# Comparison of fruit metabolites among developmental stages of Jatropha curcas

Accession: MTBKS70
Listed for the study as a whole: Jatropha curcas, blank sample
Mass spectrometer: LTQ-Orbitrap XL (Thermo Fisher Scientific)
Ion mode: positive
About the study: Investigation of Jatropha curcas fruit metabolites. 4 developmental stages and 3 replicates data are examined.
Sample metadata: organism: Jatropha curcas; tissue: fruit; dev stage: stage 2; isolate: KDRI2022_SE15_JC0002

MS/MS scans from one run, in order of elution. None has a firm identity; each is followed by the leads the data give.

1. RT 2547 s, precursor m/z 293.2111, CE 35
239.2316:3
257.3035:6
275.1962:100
Composition C18H29O3+; not identified further. This scan alone may not settle the call.

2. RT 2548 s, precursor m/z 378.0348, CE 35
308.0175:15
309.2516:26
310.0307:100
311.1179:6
Reads as inorganic or metal-containing ion. This scan alone may not settle the call. Confidence 0.78.

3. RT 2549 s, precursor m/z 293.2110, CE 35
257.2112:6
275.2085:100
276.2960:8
Composition C18H29O3+; not identified further. This scan alone may not settle the call. Some main peaks are unassigned, so the spectrum may be mixed.
